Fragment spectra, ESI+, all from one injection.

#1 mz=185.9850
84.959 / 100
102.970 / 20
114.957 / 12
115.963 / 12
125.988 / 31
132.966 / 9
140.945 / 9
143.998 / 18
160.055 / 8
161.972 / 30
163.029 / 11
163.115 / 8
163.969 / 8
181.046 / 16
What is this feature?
Formula: undetermined. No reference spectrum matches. Retention time: 1.4 min.

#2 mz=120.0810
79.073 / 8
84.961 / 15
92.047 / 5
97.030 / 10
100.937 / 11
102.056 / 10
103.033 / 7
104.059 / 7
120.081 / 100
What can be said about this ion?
The ion is C8H10N+. A better scan would help confirm this. Retention time: 1.2 min.

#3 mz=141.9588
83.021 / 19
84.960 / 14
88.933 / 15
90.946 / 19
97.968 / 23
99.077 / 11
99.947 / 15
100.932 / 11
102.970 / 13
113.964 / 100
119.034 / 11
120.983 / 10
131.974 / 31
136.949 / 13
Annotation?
Likely inorganic or metal-containing ion. A better scan would help confirm this. Estimated probability 0.78. Retention time: 1.0 min.

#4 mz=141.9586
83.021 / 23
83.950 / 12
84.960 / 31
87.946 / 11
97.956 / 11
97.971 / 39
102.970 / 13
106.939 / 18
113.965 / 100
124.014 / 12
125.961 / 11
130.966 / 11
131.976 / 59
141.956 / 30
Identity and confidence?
Likely inorganic or metal-containing ion. Estimated probability 0.80. Retention time: 1.5 min.

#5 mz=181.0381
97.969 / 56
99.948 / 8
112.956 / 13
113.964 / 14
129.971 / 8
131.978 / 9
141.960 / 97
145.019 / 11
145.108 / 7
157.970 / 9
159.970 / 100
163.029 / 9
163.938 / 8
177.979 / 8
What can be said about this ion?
Likely inorganic or metal-containing ion. Estimated probability 0.80. Retention time: 1.4 min.

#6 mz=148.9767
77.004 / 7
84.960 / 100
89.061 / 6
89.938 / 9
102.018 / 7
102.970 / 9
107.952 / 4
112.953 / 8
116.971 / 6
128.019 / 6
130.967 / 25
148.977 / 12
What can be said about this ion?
Reads as iron adduct ion (FeC2H7NO3+). Estimated probability 0.96. Retention time: 1.4 min.

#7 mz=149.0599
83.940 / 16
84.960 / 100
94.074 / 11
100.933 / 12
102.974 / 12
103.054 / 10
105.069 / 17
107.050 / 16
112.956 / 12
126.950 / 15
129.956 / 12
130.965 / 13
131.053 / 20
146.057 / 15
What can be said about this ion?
Neutral losses: C2H2O to 107.050, CH2O2 to 103.054. The ion is C9H9O2+. A better scan would help confirm this. Some main peaks are unassigned, so the spectrum may be mixed. Retention time: 1.1 min.

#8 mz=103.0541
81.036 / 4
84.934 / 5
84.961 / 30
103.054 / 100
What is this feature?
Tentative composition C8H7+. Possibly formed in the source. Retention time: 1.1 min.

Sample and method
Sample origin: Homo sapiens
Mass spectrometer: maXis 4G
Preparation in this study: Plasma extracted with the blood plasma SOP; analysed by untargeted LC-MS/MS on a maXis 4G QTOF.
Material: blood plasma
Clinical group: healthy
Title: Nobel twin study blood plasma
Tags: blood, serum, twins, NAFLD, Cirrhosis
